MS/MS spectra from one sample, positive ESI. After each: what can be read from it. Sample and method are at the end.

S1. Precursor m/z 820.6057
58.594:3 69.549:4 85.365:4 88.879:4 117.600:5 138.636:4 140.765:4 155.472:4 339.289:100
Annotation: Tentative composition C44H87NO10P+.
Peak assignments: 339.289 C21H39O3+

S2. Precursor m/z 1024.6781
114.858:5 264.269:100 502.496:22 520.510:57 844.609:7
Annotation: Tentative composition C52H98NO18+. This spectrum alone may not be enough to confirm it.
Peak assignments: 264.269 C18H34N+

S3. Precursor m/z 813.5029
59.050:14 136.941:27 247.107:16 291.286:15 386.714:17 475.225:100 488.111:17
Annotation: Tentative composition C42H79KO10P+. Another ion of the same compound would help confirm this.

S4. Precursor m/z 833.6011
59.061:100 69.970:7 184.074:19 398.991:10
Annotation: Tentative composition C44H86N2O10P+. Another ion of the same compound would help confirm this.
Peak assignments: 59.061 C2H7N2+; 184.074 C5H15NO4P+

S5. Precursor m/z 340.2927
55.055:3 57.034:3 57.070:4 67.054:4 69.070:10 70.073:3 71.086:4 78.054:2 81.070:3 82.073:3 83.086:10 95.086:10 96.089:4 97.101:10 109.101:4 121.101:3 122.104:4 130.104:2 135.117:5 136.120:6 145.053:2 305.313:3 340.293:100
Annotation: Probably MG 18:1, C21H40O4, as [M+H-H2O]+. The selected precursor is its M+1 isotope peak.

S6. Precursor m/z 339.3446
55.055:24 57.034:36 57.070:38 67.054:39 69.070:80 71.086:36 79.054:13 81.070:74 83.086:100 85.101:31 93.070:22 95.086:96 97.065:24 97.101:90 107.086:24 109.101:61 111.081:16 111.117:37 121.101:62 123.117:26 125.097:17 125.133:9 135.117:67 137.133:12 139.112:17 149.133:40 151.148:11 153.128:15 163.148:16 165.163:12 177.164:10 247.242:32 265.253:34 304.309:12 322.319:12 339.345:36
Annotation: Tentative composition C22H44NO+. The selected precursor is its M+1 isotope peak.

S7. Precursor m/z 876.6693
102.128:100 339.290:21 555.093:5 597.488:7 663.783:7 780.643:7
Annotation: Tentative composition C48H95NO10P+.
Peak assignments: 339.290 C21H39O3+

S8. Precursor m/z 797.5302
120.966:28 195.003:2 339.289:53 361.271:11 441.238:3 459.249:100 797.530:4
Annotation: Tentative composition C42H79NaO10P+.
Peak assignments: 339.289 C21H39O3+; 361.271 C21H38NaO3+; 459.249 C21H41NaO7P+; 797.530 C42H79NaO10P+ (precursor)

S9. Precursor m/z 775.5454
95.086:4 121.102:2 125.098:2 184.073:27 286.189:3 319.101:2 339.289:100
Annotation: Likely formula C42H79O10P ([M+H]+, ion C42H80O10P+). Class: Glycerophospholipids.
Peak assignments: 184.073 C9H12O4+•; 339.289 C21H39O3+

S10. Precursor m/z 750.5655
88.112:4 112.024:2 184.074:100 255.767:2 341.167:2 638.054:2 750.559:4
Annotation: Tentative composition C40H81NO9P+. Class: Glycerophospholipids.
Peak assignments: 88.112 C5H14N+; 184.074 C5H15NO4P+; 750.559 C40H81NO9P+ (precursor)

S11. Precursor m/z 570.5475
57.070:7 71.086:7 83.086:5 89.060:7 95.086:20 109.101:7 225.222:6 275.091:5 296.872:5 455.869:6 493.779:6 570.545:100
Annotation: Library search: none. Ranked ion formulas (unconfirmed): C35H72NO4+ 0.64. If C35H72NO4+: assigned ions: 225.222 C15H29O+, 109.101 C8H13+, 95.086 C7H11+, 83.086 C6H11+, 71.086 C5H11+, 57.070 C4H9+.

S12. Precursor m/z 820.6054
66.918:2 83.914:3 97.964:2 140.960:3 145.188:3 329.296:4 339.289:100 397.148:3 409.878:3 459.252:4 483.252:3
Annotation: Likely formula C44H83O10P ([M+NH4]+, ion C44H87NO10P+). Class: Glycerophospholipids.
Peak assignments: 339.289 C21H39O3+

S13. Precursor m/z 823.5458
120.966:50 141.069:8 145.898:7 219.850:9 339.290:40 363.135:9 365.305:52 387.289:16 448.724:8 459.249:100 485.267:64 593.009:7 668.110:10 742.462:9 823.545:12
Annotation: Tentative composition C44H81NaO10P+.
Peak assignments: 141.069 C11H9+; 339.290 C21H39O3+; 365.305 C23H41O3+; 485.267 C25H42O7P+; 823.545 C44H81NaO10P+ (precursor)

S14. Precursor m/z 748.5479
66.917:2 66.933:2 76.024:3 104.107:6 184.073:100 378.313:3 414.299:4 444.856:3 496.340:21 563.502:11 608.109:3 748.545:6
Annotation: Tentatively the lipid PC 32:1;O (C40H78NO9P, [M+H]+).
Peak assignments: 104.107 C5H14NO+; 184.073 C5H15NO4P+; 496.340 C24H51NO7P+; 563.502 C36H67O4+; 748.545 C40H79NO9P+ (precursor)

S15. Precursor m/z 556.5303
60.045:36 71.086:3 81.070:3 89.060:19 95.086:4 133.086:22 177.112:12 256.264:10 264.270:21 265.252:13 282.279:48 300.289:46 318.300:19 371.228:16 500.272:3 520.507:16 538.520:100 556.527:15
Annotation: Probably Cer 34:0;O3, C34H69NO4, as [M+H]+.
Peak assignments: 60.045 C2H6NO+; 256.264 C16H34NO+; 264.270 C18H34N+; 265.252 C18H33O+; 282.279 C18H36NO+; 300.289 C18H38NO2+; 318.300 C18H40NO3+; 538.520 C34H68NO3+ loss of H2O; 556.527 C34H70NO4+ (precursor)

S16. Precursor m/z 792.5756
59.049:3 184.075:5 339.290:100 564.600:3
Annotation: Tentative composition C42H83NO10P+.
Peak assignments: 339.290 C21H39O3+

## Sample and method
Species: Homo sapiens
Acquired on: Thermo Q Exactive Orbitrap
Run details: strain: LNCaP AI; extract: butanol-methanol (1:1); material: LNCaP AI cells; method: positive polarity, reversed-phase C18; chromatography: Reversed phase; Acquity CSH C18 (100 x 2.1mm, 1.7um)
Data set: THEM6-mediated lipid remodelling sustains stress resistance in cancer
